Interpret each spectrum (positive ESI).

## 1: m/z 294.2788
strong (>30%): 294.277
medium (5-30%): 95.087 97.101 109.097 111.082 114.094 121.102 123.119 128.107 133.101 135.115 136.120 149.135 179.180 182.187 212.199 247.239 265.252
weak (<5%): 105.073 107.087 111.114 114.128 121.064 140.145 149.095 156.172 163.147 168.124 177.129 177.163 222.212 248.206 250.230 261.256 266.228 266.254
Fragments with one fitting formula: 140.145 C9H18N+, 121.102 C9H13+, 114.128 C7H16N+, 111.082 C7H11O+, 107.087 C8H11+, 97.101 C7H13+, 95.087 C7H11+. Retention time: 7.6 min.

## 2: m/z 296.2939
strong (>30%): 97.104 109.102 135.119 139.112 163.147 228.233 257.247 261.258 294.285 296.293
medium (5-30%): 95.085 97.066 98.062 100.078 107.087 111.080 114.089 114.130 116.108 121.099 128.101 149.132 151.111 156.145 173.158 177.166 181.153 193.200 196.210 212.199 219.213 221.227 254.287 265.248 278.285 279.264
Ion formula probably C19H38NO+. Some main peaks are unassigned, so the spectrum may be mixed. Retention time: 7.7 min.

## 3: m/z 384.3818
strong (>30%): 128.144 [C8H18N+] 146.153 [C8H20NO+]
medium (5-30%): 95.087 109.100 147.159 189.165 [C14H21+ (C10H29NO2 lost)] 228.235 256.261 366.370 367.375 384.383 [precursor]
weak (<5%): 107.086 110.105 111.121 120.065 121.104 129.149 135.117 136.112 137.135 147.111 147.139 155.111 155.144 179.148 191.174 196.177 217.201 239.242 243.193 245.225 253.252 257.267 263.221 271.226 281.243
Ion C24H50NO2+, likely [M+H]+ of C24H49NO2; structure open. Likely class: Fatty Acyls. Estimated probability 0.75. Retention time: 7.7 min.
Possible structures for C24H49NO2 [M+H]+ (probability): N-(1-hydroxyoctyl)hexadecanamide, CCCCCCCCCCCCCCCC(=O)NC(O)CCCCCCC 13% | not listed 87%

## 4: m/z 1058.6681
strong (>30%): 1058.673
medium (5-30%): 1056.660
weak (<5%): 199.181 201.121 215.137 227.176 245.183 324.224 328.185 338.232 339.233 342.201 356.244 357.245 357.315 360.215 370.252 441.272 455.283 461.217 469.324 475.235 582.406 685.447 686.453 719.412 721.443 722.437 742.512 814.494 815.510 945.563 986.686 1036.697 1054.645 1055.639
Ion formula probably C53H93N7NaO13+. Retention time: 7.7 min.

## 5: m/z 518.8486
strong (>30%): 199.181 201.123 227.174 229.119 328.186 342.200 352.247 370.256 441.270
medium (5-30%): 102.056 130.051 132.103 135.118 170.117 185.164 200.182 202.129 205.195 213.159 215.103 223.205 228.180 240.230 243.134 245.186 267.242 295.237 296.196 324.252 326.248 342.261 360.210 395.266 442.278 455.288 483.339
Fragments with one fitting formula: 135.118 C10H15+, 132.103 C6H14NO2+, 102.056 C4H8NO2+. Retention time: 7.8 min.

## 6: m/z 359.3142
strong (>30%): 95.087 [C7H11+] 109.102 [C8H13+] 123.117 [C9H15+] 341.305 [C21H41O3+ (H2O lost)]
medium (5-30%): 96.089 97.085 97.103 [C7H13+] 110.111 111.118 [C8H15+] 112.121 131.105 137.134 [C10H17+] 151.148 [C11H19+] 177.159 249.256 267.266 285.279 [C18H37O2+ (C3H6O2 lost)] 286.283 342.305
weak (<5%): 102.087 103.079 122.106 137.101 138.142 149.136 153.129 179.178 191.180 201.171 207.202 211.207 223.204 243.235 247.243 268.275 343.306
Likely the lipid MG 18:0 (C21H42O4, [M+H]+). Estimated probability 0.87. Retention time: 7.9 min.

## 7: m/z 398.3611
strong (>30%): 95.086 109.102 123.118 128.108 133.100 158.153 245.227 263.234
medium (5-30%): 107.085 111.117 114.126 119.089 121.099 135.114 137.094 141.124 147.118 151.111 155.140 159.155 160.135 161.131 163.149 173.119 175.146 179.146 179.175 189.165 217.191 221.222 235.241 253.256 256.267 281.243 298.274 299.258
Ranked ion formulas (unconfirmed): C24H48NO3+ (score 0.59, explains 63%). Top candidate: [M+H]+ of C24H47NO3. Under C24H48NO3+: fragment formulas: 299.258 C18H35O3+, 298.274 C18H36NO2+, 256.267 C16H34NO+, 235.241 C17H31+, 189.165 C14H21+, 173.119 C9H17O3+, 163.149 C12H19+, 158.153 C9H20NO+, 151.111 C10H15O+, 147.118 C11H15+, 133.100 C10H13+, 128.108 C7H14NO+, 123.118 C9H15+, 111.117 C8H15+, 109.102 C8H13+, 107.085 C8H11+, 95.086 C7H11+. Retention time: 8.0 min.

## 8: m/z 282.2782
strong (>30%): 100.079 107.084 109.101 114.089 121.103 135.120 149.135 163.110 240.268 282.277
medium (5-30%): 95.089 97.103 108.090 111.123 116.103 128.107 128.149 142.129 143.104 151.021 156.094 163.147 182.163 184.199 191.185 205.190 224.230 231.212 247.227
Ion formula probably C18H36NO+. Some main peaks are unassigned, so the spectrum may be mixed. Retention time: 8.0 min.

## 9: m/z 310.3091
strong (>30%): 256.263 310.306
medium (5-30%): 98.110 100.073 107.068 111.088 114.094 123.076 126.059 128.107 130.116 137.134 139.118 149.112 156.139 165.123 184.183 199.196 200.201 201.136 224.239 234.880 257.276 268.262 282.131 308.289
Precursor loses C3H6 to 268.262. Ranked ion formulas (unconfirmed): C20H40NO+ (score 0.58, explains 52%). Top candidate: [M+H]+ of C20H39NO. Under C20H40NO+: fragment formulas: 268.262 C17H34NO+, 256.263 C16H34NO+, 224.239 C15H30N+, 200.201 C12H26NO+, 156.139 C9H18NO+, 137.134 C10H17+, 128.107 C7H14NO+. Retention time: 8.0 min.

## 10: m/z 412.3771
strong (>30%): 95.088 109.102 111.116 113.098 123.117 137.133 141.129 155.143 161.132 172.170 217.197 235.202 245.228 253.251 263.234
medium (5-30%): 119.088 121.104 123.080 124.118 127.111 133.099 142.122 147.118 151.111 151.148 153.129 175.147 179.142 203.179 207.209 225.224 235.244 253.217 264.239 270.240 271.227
Fragments with one fitting formula: 147.118 C11H15+, 137.133 C10H17+, 113.098 C7H13O+, 111.116 C8H15+, 109.102 C8H13+. Retention time: 8.2 min.

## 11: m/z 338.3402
strong (>30%): 256.262 [C16H34NO+ (C6H10 lost)]
medium (5-30%): 257.263 338.342 [precursor]
weak (<5%): 97.105 98.063 100.075 100.111 102.091 116.108 117.071 119.082 121.101 130.118 135.123 138.125 141.110 149.134 158.144 182.117 182.149 186.183 191.183 219.205 219.873 252.239 336.232
[M+H]+ of C22H43NO; a weak lead is N-cyclohexylhexadecanamide, CCCCCCCCCCCCCCCC(=O)NC1CCCCC1 or something close to it. A better scan would help confirm this. Estimated probability 0.67. Retention time: 8.3 min.
Possible structures for C22H43NO [M+H]+ (probability): N-cyclohexylhexadecanamide, CCCCCCCCCCCCCCCC(=O)NC1CCCCC1 67% | not listed 33%

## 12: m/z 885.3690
strong (>30%): 119.087 [C9H11+] 885.365 [precursor]
medium (5-30%): 120.090 154.120 171.146 187.130 282.244 299.260 [C18H35O3+] 313.192 [C17H30O3P+] 357.121 [C13H27O7P2+] 377.049 397.157 455.103 495.122 531.140 571.163 572.160 649.219 650.225 689.182 [C40H35O7P2+ (C13H24O lost)] 689.255 690.237 729.287 767.289 768.292 769.305 807.312 808.322
weak (<5%): 224.199 239.047 263.236 [C18H31O+] 281.259 305.096 500.363 611.198 767.193
Tentatively CC(C)(c1ccccc1)c1ccc(OP2(=O)OCC3(CO2)COP(=O)(Oc2ccc(C(C)(C)c4ccccc4)cc2C(C)(C)c2ccccc2)OC3)c(C(C)(C)c2ccccc2)c1 (C53H58O8P2, [M+H]+). Estimated probability 0.51. Retention time: 8.3 min.
Possible structures for C53H58O8P2 [M+H]+ (probability): CC(C)(c1ccccc1)c1ccc(OP2(=O)OCC3(CO2)COP(=O)(Oc2ccc(C(C)(C)c4ccccc4)cc2C(C)(C)c2ccccc2)OC3)c(C(C)(C)c2ccccc2)c1 51% | not listed 49%

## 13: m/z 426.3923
strong (>30%): 156.138 [C9H18NO+] 186.185 [C11H24NO+]
medium (5-30%): 157.142 187.190 188.164 [C10H22NO2+]
weak (<5%): 95.088 107.087 111.117 114.132 123.041 137.103 140.115 141.127 149.130 151.148 155.144 158.149 175.052 188.195 189.165 190.171 249.117 256.266 257.262 366.382 367.265 424.382 424.404
Ion C26H52NO3+, likely [M+H]+ of C26H51NO3; structure open. Estimated probability 0.73. Retention time: 8.3 min.

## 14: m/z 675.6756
strong (>30%): 338.340 [C22H44NO+]
medium (5-30%): 95.085 [C7H11+] 97.102 [C7H13+] 111.118 [C8H15+] 114.097 128.106 128.142 139.113 [C9H15O+] 139.149 [C10H19+] 149.134 [C11H17+] 153.131 154.160 [C10H20N+] 155.145 163.146 173.130 [C8H17N2O2+] 175.144 [C8H19N2O2+] 177.166 181.157 199.177 212.206 227.173 247.243 [C18H31+] 263.233 274.277 [C16H36NO2+] 279.231 [C18H31O2+] 280.260 299.256 303.304 321.315 [C22H41O+] 332.267 339.350 340.354 441.278 632.519 672.572 673.528
The ion is C44H87N2O2+. A better scan would help confirm this. Estimated probability 0.95. Retention time: 8.4 min.

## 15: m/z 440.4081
strong (>30%): 170.155 [C10H20NO+]
medium (5-30%): 135.118 [C10H15+] 171.158 202.181 [C11H24NO2+] 203.183
weak (<5%): 97.066 97.100 107.085 111.117 142.159 [C9H20N+] 153.128 156.143 156.175 161.131 184.205 186.217 198.183 199.191 200.199 239.241 256.266 408.381
Ion C27H54NO3+, likely [M+H]+ of C27H53NO3; structure open. Likely class: Fatty Acyls. Estimated probability 0.85. Retention time: 8.5 min.

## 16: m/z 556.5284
strong (>30%): 280.264 [C18H34NO+] 282.278 [C18H36NO+] 298.272 [C18H36NO2+]
medium (5-30%): 95.088 142.124 [C8H16NO+] 149.137 151.110 156.139 [C9H18NO+] 158.153 [C9H20NO+] 170.153 [C10H20NO+] 172.169 [C10H22NO+] 184.171 [C11H22NO+] 186.186 [C11H24NO+] 189.176 198.183 200.201 [C12H26NO+] 245.230 247.238 256.263 [C16H34NO+] 262.251 264.268 [C18H34N+] 281.237 281.265 283.281 284.294 [C18H38NO+] 296.249 297.271 299.271 300.291 [C18H38NO2+] 396.379 410.397 [C26H52NO2+ (C8H18O2 lost)] 518.494 519.503 520.512 [C34H66NO2+ (2 H2O lost)] 521.504 554.423
Likely the lipid Cer 34:0;O3 (C34H69NO4, [M+H]+). Estimated probability 0.80. Retention time: 8.5 min.

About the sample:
Organism or sample type: Bacillus subtilis
Instrument: maXis
Run type: standard
Strain: EA-CB0015
Project: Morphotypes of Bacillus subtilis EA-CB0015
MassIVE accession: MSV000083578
